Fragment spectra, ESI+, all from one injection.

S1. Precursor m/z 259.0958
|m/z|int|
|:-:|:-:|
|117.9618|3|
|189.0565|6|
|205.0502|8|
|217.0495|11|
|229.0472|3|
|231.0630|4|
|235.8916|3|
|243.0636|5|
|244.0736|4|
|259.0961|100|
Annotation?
C15H15O4+; most likely C15H14O4 as [M+H]+. No structure assigned. tR 10.7 min.
Fragment ions: 205.0502: C11H9O4+ (C4H6 lost) | 217.0495: C12H9O4+ (C3H6 lost) | 229.0472: C13H9O4+ (C2H6 lost) | 231.0630: C13H11O4+ (C2H4 lost) | 243.0636: C14H11O4+ (CH4 lost) | 259.0961: C15H15O4+ precursor
Possible structures for C15H14O4 [M+H]+ (probability): Ptaeroxylin, CC1=CCc2c(cc3oc(C)cc(=O)c3c2O)OC1 (31%) | CC1=CCc2c(cc(O)c3c(=O)cc(C)oc23)OC1 (7%) | something else (62%)

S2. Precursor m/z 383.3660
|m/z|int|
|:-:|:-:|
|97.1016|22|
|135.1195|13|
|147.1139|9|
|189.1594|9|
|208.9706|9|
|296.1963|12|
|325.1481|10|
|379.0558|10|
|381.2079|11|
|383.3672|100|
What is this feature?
Tentative composition C28H47+. This scan alone may not settle the call. tR 10.8 min.

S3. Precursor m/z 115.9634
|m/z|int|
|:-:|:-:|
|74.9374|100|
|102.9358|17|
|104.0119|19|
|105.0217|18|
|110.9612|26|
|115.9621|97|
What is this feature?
Likely inorganic or metal-containing ion. tR 10.9 min.

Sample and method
Organism: Citrus sinensis
Acquired on: maXis 4G
Preparation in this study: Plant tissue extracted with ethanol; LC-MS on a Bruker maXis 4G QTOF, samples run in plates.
This injection: strain: Parson Brown; health: Survivor; hlb disease rating: 1.5; material: Roots; genotype: rootstock: Sour Orange
Title: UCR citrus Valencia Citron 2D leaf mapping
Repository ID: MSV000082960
